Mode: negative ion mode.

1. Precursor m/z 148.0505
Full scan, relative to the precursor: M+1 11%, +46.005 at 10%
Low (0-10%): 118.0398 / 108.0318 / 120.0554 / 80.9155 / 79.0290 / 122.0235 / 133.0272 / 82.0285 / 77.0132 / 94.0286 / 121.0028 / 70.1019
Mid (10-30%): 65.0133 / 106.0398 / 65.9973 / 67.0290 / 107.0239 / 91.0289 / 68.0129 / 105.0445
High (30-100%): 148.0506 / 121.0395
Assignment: Tentative composition C7H6N3O-. May be an in-source fragment. (p = 0.80). It comes off at 24.5 min. Energy setting: 35.
Peaks:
m/z 65.0133 C3HN2- (C4H5NO lost)
m/z 65.9973 C3NO- (C4H6N2 lost)
m/z 67.0290 C3H3N2- (C4H3NO lost)
m/z 68.0129 C3H2NO- (C4H4N2 lost)
m/z 77.0132 C4HN2- (C3H5NO lost)
m/z 79.0290 C4H3N2- (C3H3NO lost)
m/z 82.0285 C4H4NO- (C3H2N2 lost)
m/z 91.0289 C5H3N2- (C2H3NO lost)
m/z 94.0286 C5H4NO- (C2H2N2 lost)
m/z 105.0445 C6H5N2- (HNCO lost)
m/z 106.0398 C5H4N3- (C2H2O lost)
m/z 107.0239 C5H3N2O- (C2H3N lost)
m/z 108.0318 C5H4N2O-•
m/z 118.0398 C6H4N3- (CH2O lost)
m/z 120.0554 C6H6N3- (CO lost)
m/z 121.0395 C6H5N2O- (HCN lost)
m/z 148.0506 C7H6N3O- (precursor)

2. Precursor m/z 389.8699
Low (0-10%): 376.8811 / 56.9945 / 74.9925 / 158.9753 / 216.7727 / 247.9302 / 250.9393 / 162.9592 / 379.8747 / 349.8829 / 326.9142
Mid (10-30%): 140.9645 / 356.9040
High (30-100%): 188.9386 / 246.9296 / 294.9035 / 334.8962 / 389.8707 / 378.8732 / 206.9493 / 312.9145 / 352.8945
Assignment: Likely inorganic or metal-containing ion. (p = 0.80). It comes off at 24.4 min. Energy setting: 35.

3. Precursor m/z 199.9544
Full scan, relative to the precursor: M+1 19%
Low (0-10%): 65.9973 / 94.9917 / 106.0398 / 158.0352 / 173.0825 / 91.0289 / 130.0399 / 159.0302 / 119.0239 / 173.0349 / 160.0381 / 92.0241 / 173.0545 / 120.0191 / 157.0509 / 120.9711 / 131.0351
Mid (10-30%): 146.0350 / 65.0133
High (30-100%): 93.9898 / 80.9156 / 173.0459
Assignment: No confident formula. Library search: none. It comes off at 24.5 min. Energy setting: 35.

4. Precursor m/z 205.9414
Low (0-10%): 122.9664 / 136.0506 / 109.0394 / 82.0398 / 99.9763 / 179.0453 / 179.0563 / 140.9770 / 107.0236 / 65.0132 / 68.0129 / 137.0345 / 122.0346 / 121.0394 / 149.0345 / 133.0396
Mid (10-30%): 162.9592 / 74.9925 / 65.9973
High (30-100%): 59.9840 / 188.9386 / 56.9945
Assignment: Likely inorganic or metal-containing ion. A better scan would help confirm this. (p = 0.78) The spectrum may be mixed. It comes off at 24.5 min. Energy setting: 35.

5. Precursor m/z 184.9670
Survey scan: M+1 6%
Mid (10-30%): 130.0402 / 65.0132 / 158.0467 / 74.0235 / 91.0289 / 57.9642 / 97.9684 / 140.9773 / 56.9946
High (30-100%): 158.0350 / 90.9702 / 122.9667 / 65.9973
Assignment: No confident formula. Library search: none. It comes off at 24.5 min. Energy setting: 35.

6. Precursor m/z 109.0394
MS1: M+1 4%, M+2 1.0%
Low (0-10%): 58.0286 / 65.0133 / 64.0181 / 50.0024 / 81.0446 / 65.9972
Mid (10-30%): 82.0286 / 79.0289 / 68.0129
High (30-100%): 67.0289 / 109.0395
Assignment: Losses from the precursor: HCN to 82.0286, CH2O to 79.0289, C2H2O to 67.0289. Low-mass fragments fit 82.0286 C4H4NO-, 79.0289 C4H3N2-, 68.0129 C3H2NO-, 67.0289 C3H3N2-, 64.0181 C4H2N-. No confident formula. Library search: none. It comes off at 24.5 min. Energy setting: 35.

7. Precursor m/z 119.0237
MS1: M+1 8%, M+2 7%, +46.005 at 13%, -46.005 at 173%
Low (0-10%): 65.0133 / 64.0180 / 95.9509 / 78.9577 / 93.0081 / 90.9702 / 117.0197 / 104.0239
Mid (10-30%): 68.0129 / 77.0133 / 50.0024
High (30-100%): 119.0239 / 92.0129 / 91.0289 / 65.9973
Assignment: Losses from the precursor: HCN to 92.0129, CO to 91.0289, C2H2O to 77.0133. Low-mass fragments fit 91.0289 C5H3N2-, 64.0180 C4H2N-. No confident formula. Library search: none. It comes off at 24.5 min. Energy setting: 35.

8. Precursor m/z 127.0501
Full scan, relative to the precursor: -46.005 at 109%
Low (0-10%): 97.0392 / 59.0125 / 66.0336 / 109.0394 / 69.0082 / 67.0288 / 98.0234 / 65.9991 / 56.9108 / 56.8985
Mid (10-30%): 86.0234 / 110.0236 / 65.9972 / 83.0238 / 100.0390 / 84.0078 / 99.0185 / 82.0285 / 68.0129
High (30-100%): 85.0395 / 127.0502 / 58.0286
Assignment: Losses from the precursor: NH3 to 110.0236, HCN to 100.0390, C2H4 to 99.0185, C2H2O to 85.0395. Low-mass fragments fit 110.0236 C5H4NO2-, 109.0394 C5H5N2O-, 100.0390 C4H6NO2-, 99.0185 C3H3N2O2-, 97.0392 C4H5N2O-, 86.0234 C3H4NO2-, 85.0395 C3H5N2O-, 84.0078 C3H2NO2-, 83.0238 C3H3N2O-, 82.0285 C4H4NO-, 69.0082 C2HN2O-, 68.0129 C3H2NO-, 66.0336 C4H4N-, 59.0125 C2H3O2-, 58.0286 C2H4NO-. No confident formula. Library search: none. It comes off at 24.5 min. Energy setting: 35.

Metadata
Instrument: Q Exactive
Latitude and longitude as deposited: 48.15 N, 123.01 W
Setting: Puget Sound seawater, 8 m depth, summer
Dose: 90 nM
Method: HILIC negative mode DDA
Material: marine particulate matter on filter
Time: 96 hours
Treatment: 13C7,15N-labelled homarine
Data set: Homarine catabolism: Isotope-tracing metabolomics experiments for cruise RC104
